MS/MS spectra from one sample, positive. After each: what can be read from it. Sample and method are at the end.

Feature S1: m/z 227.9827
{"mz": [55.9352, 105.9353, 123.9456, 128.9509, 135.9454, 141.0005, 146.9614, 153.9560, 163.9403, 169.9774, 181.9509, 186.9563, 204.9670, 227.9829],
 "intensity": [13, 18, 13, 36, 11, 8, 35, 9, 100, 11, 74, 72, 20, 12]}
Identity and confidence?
Reads as inorganic or metal-containing ion. Estimated probability 0.80. tR 4.0 min.

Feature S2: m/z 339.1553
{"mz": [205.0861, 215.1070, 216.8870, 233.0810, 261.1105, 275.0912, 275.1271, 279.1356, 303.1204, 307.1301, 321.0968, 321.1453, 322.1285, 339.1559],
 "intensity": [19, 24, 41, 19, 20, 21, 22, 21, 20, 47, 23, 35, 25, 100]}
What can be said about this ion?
[M+H]+ of C16H22N2O6; a weak lead is COC(=O)C(N)CCC(=O)NC(Cc1ccc(O)cc1)C(=O)OC or something close to it. Likely class: Carboxylic acids and derivatives. This scan alone may not settle the call. Estimated probability 0.51. tR 4.0 min.
Ranked candidates for C16H22N2O6 [M+H]+: 22% COC(=O)C(N)CCC(=O)NC(Cc1ccc(O)cc1)C(=O)OC; 78% none of these
Peak formulas, by exact mass: 205.0861 C12H13O3+; 215.1070 C14H15O2+; 233.0810 C13H13O4+; 275.0912 C15H15O5+ (CH8N2O lost); 307.1301 C15H19N2O5+ (CH4O lost); 321.1453 C16H21N2O5+ (H2O lost); 322.1285 C16H20NO6+ (NH3 lost); 339.1559 C16H23N2O6+ (precursor)

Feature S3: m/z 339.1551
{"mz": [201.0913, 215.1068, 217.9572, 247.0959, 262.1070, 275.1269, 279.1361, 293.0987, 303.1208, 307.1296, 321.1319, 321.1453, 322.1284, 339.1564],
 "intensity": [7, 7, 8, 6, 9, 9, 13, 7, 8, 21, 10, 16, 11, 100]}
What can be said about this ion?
Best ion formula, uncertain: C16H23N2O6+. Estimated probability 0.87. tR 3.9 min.
Peak formulas, by exact mass: 201.0913 C13H13O2+; 215.1068 C14H15O2+; 262.1070 C14H16NO4+ (C2H7NO2 lost); 307.1296 C15H19N2O5+ (CH4O lost); 321.1453 C16H21N2O5+ (H2O lost); 322.1284 C16H20NO6+ (NH3 lost); 339.1564 C16H23N2O6+ (precursor)

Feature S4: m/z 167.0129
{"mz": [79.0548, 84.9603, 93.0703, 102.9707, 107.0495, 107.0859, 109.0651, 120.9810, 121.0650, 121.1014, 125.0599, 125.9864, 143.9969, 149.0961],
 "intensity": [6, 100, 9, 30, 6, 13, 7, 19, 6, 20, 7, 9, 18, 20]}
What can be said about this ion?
Reads as inorganic or metal-containing ion. This scan alone may not settle the call. Estimated probability 0.78. tR 3.9 min.

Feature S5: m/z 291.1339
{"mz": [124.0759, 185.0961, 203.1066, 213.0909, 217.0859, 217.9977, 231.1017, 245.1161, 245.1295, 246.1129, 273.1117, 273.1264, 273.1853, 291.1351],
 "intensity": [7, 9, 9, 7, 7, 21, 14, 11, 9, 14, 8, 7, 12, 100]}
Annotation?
Ion formula C15H19N2O4+; adduct and structure open. Estimated probability 1.00. tR 4.0 min.
Peak formulas, by exact mass: 124.0759 C7H10NO+; 185.0961 C13H13O+; 203.1066 C13H15O2+ (C2H4N2O2 lost); 213.0909 C14H13O2+ (CH6N2O2 lost); 217.0859 C13H13O3+ (C2H6N2O lost); 231.1017 C14H15O3+ (CH4N2O lost); 245.1295 C14H17N2O2+ (CH2O2 lost); 246.1129 C14H16NO3+ (CH3NO lost); 291.1351 C15H19N2O4+ (precursor)

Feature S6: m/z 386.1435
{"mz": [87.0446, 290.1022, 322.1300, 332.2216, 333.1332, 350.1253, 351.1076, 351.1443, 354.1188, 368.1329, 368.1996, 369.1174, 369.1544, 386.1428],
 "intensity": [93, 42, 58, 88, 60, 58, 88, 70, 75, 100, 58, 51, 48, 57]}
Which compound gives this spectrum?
Best ion formula, uncertain: C17H24NO9+. This scan alone may not settle the call. Estimated probability 0.56. tR 3.9 min.
Peak formulas, by exact mass: 87.0446 C4H7O2+; 290.1022 C15H16NO5+ (C2H8O4 lost); 322.1300 C16H20NO6+ (CH2O2 + H2O lost); 350.1253 C17H20NO7+ (2 H2O lost); 351.1076 C17H19O8+ (H2O + NH3 lost); 354.1188 C16H20NO8+ (CH4O lost); 386.1428 C17H24NO9+ (precursor)

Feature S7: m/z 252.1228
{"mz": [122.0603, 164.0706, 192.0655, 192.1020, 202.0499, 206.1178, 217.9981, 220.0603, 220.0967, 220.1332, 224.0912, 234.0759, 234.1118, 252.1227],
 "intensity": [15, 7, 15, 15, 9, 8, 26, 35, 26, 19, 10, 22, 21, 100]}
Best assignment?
C13H18NO4+; most likely C13H17NO4 as [M+H]+. No structure assigned. tR 4.0 min.

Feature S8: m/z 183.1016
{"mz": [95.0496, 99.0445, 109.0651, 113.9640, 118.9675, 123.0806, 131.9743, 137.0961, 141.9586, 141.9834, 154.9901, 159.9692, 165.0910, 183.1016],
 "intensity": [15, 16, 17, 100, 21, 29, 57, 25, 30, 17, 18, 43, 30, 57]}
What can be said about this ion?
C10H15O3+; most likely C10H14O3 as [M+H]+. No structure assigned. Some main peaks are unassigned, so the spectrum may be mixed. tR 3.9 min.

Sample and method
Source given for the study: environmental samples
Preparation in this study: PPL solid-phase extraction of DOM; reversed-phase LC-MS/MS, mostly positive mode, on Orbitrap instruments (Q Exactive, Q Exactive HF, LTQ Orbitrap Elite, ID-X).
This injection: method: laboratory 8; extract: PPL solid-phase extraction; material: algae extract 15% in marine DOM
Project: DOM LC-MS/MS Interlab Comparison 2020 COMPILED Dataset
